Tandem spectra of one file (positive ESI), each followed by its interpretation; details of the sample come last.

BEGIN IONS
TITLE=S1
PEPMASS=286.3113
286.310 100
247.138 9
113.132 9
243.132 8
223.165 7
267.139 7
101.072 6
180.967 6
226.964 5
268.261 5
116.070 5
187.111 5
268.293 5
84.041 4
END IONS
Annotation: Ion formula probably C18H40NO+. This scan alone may not settle the call. Retention time: 11.7 min.

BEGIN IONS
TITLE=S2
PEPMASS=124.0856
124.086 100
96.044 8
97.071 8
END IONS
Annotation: Ion formula probably C6H10N3+. Retention time: 11.9 min.

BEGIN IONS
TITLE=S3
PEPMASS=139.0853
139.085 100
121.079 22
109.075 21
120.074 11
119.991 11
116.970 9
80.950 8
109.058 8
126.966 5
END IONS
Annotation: The ion is C7H11N2O+. This scan alone may not settle the call. Retention time: 11.9 min.

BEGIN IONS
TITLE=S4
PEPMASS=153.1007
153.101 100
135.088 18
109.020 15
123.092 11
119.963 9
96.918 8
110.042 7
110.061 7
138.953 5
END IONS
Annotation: The ion is C8H13N2O+. This scan alone may not settle the call. Retention time: 12.0 min.

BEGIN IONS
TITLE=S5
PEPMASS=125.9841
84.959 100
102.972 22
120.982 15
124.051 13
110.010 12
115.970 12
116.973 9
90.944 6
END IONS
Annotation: Probably not a sample metabolite as such: calcium adduct ion, CaC3H4NO2+. Estimated probability 0.89. Retention time: 12.3 min.

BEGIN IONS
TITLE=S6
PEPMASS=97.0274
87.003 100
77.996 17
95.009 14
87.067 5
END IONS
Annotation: Ion formula probably C5H5O2+. This scan alone may not settle the call. Some main peaks are unassigned, so the spectrum may be mixed. Retention time: 12.3 min.

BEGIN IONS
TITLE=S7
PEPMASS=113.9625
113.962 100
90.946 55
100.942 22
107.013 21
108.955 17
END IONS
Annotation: Probably not a sample metabolite as such: iron adduct ion, FeC2H4NO+. This scan alone may not settle the call. Estimated probability 0.94. Retention time: 12.4 min.

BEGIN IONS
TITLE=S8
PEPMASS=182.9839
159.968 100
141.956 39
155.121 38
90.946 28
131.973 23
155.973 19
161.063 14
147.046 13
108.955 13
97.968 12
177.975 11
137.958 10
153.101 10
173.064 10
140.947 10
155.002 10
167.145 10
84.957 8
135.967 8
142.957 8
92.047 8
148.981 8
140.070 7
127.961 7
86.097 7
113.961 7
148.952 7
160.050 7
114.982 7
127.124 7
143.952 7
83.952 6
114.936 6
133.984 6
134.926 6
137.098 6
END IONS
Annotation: Likely inorganic or metal-containing ion. This scan alone may not settle the call. Estimated probability 0.78. Retention time: 12.4 min.

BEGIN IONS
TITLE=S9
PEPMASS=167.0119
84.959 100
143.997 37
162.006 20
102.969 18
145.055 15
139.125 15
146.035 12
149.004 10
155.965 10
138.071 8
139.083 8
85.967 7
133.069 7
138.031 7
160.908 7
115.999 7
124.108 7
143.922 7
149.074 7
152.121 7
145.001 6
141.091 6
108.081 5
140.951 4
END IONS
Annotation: Probably not a sample metabolite as such: calcium adduct ion, CaC5H7N2O2+. This scan alone may not settle the call. Estimated probability 0.80. Retention time: 12.4 min.

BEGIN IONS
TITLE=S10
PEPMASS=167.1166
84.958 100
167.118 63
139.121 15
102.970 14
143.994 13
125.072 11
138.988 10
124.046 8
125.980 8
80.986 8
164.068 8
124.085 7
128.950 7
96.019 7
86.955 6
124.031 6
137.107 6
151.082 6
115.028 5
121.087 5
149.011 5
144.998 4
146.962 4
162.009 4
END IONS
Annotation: Mass differences fit CO to 139.121. No formula scored well. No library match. Retention time: 12.4 min.

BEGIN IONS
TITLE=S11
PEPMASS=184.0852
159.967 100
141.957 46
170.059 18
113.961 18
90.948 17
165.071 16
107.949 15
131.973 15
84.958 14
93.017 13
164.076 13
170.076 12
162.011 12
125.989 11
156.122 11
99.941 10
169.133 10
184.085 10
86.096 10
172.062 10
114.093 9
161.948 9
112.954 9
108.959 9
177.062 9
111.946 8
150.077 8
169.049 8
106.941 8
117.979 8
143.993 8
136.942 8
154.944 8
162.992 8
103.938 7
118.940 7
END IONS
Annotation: Likely inorganic or metal-containing ion. This scan alone may not settle the call. Estimated probability 0.77. Retention time: 12.5 min.

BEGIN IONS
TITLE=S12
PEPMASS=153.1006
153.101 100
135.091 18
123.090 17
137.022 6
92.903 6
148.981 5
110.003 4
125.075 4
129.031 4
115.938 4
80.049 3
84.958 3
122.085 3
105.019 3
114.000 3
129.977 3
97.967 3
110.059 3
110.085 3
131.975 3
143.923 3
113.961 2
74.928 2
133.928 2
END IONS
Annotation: The ion is C8H13N2O+. This scan alone may not settle the call. Retention time: 12.5 min.

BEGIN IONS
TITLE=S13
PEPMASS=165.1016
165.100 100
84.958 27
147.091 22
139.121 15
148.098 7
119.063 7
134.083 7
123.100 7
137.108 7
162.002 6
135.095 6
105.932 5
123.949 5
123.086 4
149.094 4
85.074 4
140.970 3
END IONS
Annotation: Ion formula probably C9H13N2O+. This scan alone may not settle the call. Retention time: 12.9 min.

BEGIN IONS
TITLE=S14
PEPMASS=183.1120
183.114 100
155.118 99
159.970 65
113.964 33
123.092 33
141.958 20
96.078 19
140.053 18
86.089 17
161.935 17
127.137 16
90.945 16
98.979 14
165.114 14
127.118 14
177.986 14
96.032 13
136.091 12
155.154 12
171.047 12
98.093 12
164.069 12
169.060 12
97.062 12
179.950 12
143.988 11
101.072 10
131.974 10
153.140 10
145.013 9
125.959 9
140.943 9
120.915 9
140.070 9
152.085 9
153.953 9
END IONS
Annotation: Ion formula probably C9H15N2O2+. This scan alone may not settle the call. Some main peaks are unassigned, so the spectrum may be mixed. Retention time: 12.9 min.

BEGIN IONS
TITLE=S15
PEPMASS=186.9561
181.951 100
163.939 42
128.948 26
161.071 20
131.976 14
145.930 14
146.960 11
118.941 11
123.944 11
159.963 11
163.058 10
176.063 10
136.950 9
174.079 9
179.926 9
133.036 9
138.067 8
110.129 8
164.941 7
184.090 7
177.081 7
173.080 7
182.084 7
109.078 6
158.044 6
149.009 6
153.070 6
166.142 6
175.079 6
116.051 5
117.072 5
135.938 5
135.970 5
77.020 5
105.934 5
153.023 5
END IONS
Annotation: Likely inorganic or metal-containing ion. This scan alone may not settle the call. Estimated probability 0.78. Retention time: 12.9 min.

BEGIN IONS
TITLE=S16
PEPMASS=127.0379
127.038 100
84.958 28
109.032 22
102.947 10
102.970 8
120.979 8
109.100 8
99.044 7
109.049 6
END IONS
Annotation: Ion formula probably C6H7O3+. Retention time: 13.0 min.

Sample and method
Species: Escherichia coli
MS platform: maXis 4G
This injection: extract: solid-phase extraction, methanol eluate; medium: tryptic soy broth; material: culture supernatant
Project: AMG Bloom Attack
Tags: bacteria, cultures, bloom
MassIVE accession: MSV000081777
